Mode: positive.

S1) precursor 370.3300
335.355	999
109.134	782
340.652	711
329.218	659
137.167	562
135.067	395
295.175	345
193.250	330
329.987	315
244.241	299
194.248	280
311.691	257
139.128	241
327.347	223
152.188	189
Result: The ion is C22H44NO3+. This scan alone may not settle the call. Much of the strong signal is not assigned to this ion. Elutes at 34.9 min.

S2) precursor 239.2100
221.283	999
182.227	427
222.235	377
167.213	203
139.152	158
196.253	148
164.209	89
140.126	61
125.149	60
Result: The ion is C14H27N2O+. This scan alone may not settle the call. Much of the strong signal is not assigned to this ion. Elutes at 34.7 min.

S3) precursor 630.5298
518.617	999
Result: Likely inorganic or metal-containing ion. Confidence 0.65. Elutes at 34.4 min.

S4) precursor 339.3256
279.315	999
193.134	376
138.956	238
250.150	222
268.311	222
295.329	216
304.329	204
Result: Ion formula probably C22H43O2+. Much of the strong signal is not assigned to this ion. Elutes at 34.9 min.

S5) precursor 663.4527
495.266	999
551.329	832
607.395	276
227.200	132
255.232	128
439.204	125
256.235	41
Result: Likely Tris(2,4-di-tert-butylphenyl)phosphate, CC(C)(C)c1ccc(OP(=O)(Oc2ccc(C(C)(C)C)cc2C(C)(C)C)Oc2ccc(C(C)(C)C)cc2C(C)(C)C)c(C(C)(C)C)c1 (C42H63O4P, [M+H]+). Likely class: Organic phosphoric acids and derivatives. Confidence 0.79. Elutes at 34.5 min.
Peaks: m/z 439.204 C26H32O4P+; m/z 495.266 C30H40O4P+ loss of C12H24; m/z 551.329 C34H48O4P+ loss of C8H16
Possible structures for C42H63O4P [M+H]+ (probability): Tris(2,4-di-tert-butylphenyl)phosphate, CC(C)(C)c1ccc(OP(=O)(Oc2ccc(C(C)(C)C)cc2C(C)(C)C)Oc2ccc(C(C)(C)C)cc2C(C)(C)C)c(C(C)(C)C)c1, p=0.79; tris(3,5-ditert-butylphenyl) phosphate, CC(C)(C)c1cc(OP(=O)(Oc2cc(C(C)(C)C)cc(C(C)(C)C)c2)Oc2cc(C(C)(C)C)cc(C(C)(C)C)c2)cc(C(C)(C)C)c1, p=0.04; not listed, p=0.17

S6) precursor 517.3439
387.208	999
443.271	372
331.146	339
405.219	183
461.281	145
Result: Mass differences fit C4H8 to 461.281. Formula candidates: C31H50O4P+ 0.12. Elutes at 34.0 min.

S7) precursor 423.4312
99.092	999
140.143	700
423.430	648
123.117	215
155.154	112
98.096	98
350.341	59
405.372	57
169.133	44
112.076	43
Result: [M+H]+ of C27H54N2O; a weak lead is N-(2,2,6,6-tetramethylpiperidin-4-yl)octadecanamide, CCCCCCCCCCCCCCCCCC(=O)NC1CC(C)(C)NC(C)(C)C1 or something close to it. Confidence 0.65. Elutes at 34.4 min.
Peaks: m/z 98.096 C6H12N+; m/z 99.092 C5H11N2+; m/z 112.076 C6H10NO+; m/z 123.117 C9H15+; m/z 140.143 C9H18N+; m/z 155.154 C9H19N2+; m/z 169.133 C9H17N2O+; m/z 350.341 C23H44NO+ loss of C4H11N; m/z 423.430 precursor
Possible structures for C27H54N2O [M+H]+ (probability): N-(2,2,6,6-tetramethylpiperidin-4-yl)octadecanamide, CCCCCCCCCCCCCCCCCC(=O)NC1CC(C)(C)NC(C)(C)C1, p=0.65; not listed, p=0.35

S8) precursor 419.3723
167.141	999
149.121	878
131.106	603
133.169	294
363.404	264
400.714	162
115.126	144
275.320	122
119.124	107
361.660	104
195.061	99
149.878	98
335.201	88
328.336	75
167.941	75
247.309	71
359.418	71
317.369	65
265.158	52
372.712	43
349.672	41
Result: Ion formula probably C24H51O5+. This scan alone may not settle the call. Much of the strong signal is not assigned to this ion. Elutes at 34.8 min.

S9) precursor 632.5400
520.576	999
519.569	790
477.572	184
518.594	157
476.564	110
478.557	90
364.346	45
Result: Likely inorganic or metal-containing ion. Confidence 0.65. Elutes at 34.9 min.

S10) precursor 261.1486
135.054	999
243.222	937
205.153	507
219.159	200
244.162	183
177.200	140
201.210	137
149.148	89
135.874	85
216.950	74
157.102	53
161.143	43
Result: The ion is C16H21O3+. This scan alone may not settle the call. Much of the strong signal is not assigned to this ion. Elutes at 34.0 min.

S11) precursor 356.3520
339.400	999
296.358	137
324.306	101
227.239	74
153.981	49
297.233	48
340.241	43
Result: Ion formula probably C22H46NO2+. Much of the strong signal is not assigned to this ion. Elutes at 34.3 min.

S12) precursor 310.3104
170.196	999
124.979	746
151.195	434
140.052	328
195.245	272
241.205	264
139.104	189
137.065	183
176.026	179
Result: Ion formula probably C20H40NO+. This scan alone may not settle the call. Much of the strong signal is not assigned to this ion. Elutes at 34.0 min.

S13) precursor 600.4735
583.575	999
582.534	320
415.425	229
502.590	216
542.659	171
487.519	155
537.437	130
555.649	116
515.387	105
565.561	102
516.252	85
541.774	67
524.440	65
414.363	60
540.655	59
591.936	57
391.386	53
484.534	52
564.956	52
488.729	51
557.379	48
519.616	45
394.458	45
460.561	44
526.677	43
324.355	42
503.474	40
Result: Ion formula probably C34H67NO5P+. This scan alone may not settle the call. Much of the strong signal is not assigned to this ion. Elutes at 34.1 min.

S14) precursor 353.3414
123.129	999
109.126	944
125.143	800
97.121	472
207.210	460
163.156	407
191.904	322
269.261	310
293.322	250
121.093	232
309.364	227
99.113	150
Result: The ion is C23H45O2+. This scan alone may not settle the call. Much of the strong signal is not assigned to this ion. Elutes at 34.4 min.

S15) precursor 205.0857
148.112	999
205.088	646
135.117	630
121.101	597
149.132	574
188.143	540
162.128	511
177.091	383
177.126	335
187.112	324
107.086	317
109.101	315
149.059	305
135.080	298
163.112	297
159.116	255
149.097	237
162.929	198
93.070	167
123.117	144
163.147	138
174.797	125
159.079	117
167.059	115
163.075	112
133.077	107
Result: Ion formula probably C12H13O3+. The call may need more than this one scan. Elutes at 34.7 min.

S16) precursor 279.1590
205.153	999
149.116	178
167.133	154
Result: Ion formula probably C16H23O4+. This ion alone may not settle the call. Much of the strong signal is not assigned to this ion. Elutes at 34.1 min.

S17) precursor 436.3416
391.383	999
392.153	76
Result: Ion formula probably C26H46NO4+. Much of the strong signal is not assigned to this ion. Elutes at 34.9 min.

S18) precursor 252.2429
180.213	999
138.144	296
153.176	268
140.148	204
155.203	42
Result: The ion is C15H30N3+. This scan alone may not settle the call. Much of the strong signal is not assigned to this ion. Elutes at 34.6 min.

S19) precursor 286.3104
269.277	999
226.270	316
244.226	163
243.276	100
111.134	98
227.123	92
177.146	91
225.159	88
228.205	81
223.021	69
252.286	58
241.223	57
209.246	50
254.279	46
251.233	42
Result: Ion formula probably C18H40NO+. This scan alone may not settle the call. Much of the strong signal is not assigned to this ion. Elutes at 33.9 min.

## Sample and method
Sample origin: Homo sapiens
Mass spectrometer: LTQ Orbitrap Velos
Method: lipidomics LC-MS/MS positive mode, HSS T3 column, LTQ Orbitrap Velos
Treatment: icMERS-CoV infection
Time: 0 h
Material: primary human airway epithelial cells
Title: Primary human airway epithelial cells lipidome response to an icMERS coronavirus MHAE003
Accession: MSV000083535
